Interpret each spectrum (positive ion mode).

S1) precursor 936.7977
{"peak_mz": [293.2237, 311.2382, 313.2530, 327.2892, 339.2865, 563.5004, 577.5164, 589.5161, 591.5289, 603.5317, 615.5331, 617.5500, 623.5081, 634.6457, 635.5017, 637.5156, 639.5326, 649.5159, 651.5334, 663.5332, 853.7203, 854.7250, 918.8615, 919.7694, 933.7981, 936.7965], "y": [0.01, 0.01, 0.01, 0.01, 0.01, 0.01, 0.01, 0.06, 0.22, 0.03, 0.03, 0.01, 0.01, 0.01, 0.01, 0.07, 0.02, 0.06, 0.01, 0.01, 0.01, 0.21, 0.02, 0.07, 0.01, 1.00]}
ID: Ion formula C60H106NO6+; adduct and structure open. A better scan would help confirm this. Retention time: 10.4 min.

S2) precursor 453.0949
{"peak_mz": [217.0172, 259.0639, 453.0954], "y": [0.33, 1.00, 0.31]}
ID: Ranked ion formulas (unconfirmed): C19H21N2O9S+ (87% of fragment height). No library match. Retention time: 9.2 min.

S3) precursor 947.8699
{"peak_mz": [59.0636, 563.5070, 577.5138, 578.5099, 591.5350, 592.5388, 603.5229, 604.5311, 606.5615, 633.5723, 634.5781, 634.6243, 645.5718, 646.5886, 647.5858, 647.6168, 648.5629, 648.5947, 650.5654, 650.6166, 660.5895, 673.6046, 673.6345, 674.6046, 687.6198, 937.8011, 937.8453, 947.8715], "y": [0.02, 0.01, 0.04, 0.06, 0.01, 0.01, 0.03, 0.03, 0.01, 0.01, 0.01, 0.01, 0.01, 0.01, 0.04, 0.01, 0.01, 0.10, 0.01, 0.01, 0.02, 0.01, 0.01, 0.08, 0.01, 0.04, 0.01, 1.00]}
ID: Ion formula probably C59H115N2O6+. This ion alone may not settle the call. Retention time: 11.2 min.
Fragment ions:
  563.5070 = C36H67O4+
  577.5138 = C32H69N2O6+
  603.5229 = C38H69NO4+•
  604.5311 = C38H70NO4+
  633.5723 = C40H75NO4+•
  634.5781 = C40H76NO4+
  647.5858 = C41H77NO4+•
  648.5947 = C41H78NO4+
  673.6345 = C41H85O6+
  947.8715 = C59H115N2O6+ precursor

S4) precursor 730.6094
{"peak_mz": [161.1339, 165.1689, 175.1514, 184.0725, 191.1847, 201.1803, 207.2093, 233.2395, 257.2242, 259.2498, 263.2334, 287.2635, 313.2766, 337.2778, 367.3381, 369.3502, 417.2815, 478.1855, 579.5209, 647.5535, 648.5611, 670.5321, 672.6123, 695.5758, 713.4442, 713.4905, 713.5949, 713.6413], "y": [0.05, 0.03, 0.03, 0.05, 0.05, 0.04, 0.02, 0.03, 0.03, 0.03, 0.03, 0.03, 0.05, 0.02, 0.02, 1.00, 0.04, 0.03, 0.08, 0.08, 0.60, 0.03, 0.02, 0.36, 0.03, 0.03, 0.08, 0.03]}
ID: Likely the lipid CE 22:6;O (C49H76O3, [M+NH4]+). Retention time: 9.3 min.
Fragment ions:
  161.1339 = C12H17+
  369.3502 = C27H45+
  647.5535 = C48H71+ loss of CH9NO3
  648.5611 = C48H72+•
  695.5758 = C49H75O2+ loss of H2O + NH3

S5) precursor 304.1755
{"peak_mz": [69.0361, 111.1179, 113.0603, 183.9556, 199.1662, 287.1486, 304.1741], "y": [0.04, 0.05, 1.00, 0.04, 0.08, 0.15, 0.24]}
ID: Ranked ion formulas (unconfirmed): C14H26NO6+ (44% of fragment height). Assuming C14H26NO6+: main product ions: 287.1486 C14H23O6+, 113.0603 C6H9O2+, 111.1179 C8H15+. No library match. Retention time: 11.2 min.

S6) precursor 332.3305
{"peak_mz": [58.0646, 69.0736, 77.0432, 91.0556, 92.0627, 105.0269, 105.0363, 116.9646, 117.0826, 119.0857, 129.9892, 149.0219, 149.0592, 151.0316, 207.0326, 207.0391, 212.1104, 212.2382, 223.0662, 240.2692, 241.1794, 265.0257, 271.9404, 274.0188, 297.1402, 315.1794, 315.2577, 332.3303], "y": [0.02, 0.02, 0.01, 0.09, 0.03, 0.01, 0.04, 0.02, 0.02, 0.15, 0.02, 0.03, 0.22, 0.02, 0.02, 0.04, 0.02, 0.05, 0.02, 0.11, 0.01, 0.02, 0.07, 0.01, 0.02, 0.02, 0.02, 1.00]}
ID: Ion formula C23H42N+; adduct and structure open. Retention time: 9.9 min.

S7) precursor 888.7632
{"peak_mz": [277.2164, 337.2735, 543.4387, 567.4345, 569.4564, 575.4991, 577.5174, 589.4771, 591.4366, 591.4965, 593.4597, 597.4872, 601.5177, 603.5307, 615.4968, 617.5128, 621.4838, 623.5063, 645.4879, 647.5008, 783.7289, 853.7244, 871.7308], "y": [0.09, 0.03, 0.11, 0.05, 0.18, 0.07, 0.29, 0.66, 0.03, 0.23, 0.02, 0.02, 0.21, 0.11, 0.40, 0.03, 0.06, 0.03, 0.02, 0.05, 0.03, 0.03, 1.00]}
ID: Ion formula C55H102NO7+; adduct and structure open. Retention time: 9.5 min.

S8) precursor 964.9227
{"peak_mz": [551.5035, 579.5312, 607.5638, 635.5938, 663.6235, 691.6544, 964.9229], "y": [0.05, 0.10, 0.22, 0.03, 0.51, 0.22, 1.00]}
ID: Ion formula C61H122NO6+; adduct and structure open. A better scan would help confirm this. Retention time: 11.9 min.

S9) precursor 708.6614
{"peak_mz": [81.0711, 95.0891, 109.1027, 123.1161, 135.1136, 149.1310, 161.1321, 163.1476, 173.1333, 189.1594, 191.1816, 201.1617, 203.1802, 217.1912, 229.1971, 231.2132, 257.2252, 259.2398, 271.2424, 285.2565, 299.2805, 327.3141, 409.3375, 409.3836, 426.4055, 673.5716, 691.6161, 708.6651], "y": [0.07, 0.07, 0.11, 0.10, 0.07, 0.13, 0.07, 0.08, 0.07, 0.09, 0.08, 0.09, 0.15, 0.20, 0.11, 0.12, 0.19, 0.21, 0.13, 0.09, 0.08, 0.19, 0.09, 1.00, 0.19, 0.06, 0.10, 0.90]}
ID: Small ions: 173.1333 C13H17+, 161.1321 C12H17+, 81.0711 C6H9+. Formula: undetermined. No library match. Retention time: 10.2 min.

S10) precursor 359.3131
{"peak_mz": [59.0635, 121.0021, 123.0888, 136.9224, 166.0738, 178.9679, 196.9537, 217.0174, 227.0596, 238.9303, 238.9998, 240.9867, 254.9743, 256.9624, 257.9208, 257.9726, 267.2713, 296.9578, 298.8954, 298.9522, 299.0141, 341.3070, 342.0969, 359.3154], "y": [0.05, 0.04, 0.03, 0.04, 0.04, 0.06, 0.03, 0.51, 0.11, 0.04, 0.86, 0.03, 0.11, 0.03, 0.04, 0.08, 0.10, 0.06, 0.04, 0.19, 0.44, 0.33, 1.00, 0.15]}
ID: Ion formula C21H43O4+; adduct and structure open. A better scan would help confirm this. Retention time: 13.0 min.

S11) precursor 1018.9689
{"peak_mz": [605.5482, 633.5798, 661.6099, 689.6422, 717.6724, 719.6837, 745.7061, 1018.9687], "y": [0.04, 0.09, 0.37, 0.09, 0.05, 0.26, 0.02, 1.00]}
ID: Ion formula C65H128NO6+; adduct and structure open. Retention time: 12.3 min.
Fragment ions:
  605.5482 = C39H73O4+
  633.5798 = C41H77O4+
  689.6422 = C45H85O4+
  717.6724 = C47H89O4+
  745.7061 = C49H93O4+
  1018.9687 = C65H128NO6+ precursor

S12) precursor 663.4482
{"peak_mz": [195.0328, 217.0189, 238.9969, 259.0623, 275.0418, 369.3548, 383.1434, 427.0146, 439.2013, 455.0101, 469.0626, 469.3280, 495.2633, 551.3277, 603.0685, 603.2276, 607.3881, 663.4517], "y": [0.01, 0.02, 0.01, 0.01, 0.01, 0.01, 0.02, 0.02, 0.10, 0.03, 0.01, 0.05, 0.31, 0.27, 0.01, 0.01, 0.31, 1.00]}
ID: Ion formula probably C42H64O4P+. The call may need more than this one scan. Retention time: 13.1 min.

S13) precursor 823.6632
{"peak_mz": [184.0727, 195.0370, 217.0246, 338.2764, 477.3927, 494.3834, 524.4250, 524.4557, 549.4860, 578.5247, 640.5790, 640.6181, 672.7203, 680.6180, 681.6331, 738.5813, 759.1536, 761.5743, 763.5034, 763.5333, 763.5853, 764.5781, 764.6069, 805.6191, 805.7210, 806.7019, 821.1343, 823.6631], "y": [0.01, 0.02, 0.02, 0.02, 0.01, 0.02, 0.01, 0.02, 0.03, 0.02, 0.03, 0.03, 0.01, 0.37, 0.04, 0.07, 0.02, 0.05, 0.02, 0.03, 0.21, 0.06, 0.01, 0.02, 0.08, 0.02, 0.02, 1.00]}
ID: Ion formula probably C52H88NO6+. The selected precursor is its M+1 isotope peak. Retention time: 9.3 min.

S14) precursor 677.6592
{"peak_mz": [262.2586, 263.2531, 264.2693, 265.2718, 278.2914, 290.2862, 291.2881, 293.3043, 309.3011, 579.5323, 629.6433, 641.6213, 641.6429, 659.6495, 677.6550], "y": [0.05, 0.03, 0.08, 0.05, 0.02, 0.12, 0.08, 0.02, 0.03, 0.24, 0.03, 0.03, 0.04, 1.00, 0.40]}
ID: Precursor loses H2O to 659.6495. Ranked ion formulas (unconfirmed): C48H85O+ (23% of fragment height). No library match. Retention time: 9.0 min.

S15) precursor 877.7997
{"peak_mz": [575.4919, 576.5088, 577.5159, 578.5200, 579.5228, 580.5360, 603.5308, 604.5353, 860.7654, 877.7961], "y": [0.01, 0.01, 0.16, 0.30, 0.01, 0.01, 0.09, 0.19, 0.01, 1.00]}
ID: Ion formula probably C55H106NO6+. The selected precursor is its M+1 isotope peak. Retention time: 12.5 min.

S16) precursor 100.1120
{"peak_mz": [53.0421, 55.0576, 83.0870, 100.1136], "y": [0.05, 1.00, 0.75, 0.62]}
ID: Ion formula C6H14N+; adduct and structure open. Retention time: 9.6 min.

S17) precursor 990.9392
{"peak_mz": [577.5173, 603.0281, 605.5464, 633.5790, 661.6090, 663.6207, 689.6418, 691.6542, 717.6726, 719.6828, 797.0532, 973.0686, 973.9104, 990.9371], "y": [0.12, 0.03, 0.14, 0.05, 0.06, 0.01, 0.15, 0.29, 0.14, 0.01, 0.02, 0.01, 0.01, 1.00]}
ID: Ion formula C63H124NO6+; adduct and structure open. Retention time: 12.0 min.

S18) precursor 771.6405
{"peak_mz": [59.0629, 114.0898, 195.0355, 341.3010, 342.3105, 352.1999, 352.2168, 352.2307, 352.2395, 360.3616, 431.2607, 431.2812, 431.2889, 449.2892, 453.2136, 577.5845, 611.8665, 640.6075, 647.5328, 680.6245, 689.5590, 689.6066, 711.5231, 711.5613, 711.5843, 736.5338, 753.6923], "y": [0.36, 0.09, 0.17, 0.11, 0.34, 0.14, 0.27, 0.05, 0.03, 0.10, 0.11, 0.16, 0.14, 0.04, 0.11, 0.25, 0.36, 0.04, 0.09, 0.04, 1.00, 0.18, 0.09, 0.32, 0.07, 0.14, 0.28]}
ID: Ion formula probably C51H83N2O3+. This ion alone may not settle the call. Retention time: 9.3 min.

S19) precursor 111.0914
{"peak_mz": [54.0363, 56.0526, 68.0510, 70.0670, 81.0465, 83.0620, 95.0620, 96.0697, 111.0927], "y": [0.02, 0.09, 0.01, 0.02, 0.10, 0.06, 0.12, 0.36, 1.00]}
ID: Ion formula probably C6H11N2+. The call may need more than this one scan. Retention time: 12.8 min.

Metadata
Sample origin: Homo sapiens
Material: fasted plasma
Clinical group: healthy control
Method: positive mode QTOF
Dataset: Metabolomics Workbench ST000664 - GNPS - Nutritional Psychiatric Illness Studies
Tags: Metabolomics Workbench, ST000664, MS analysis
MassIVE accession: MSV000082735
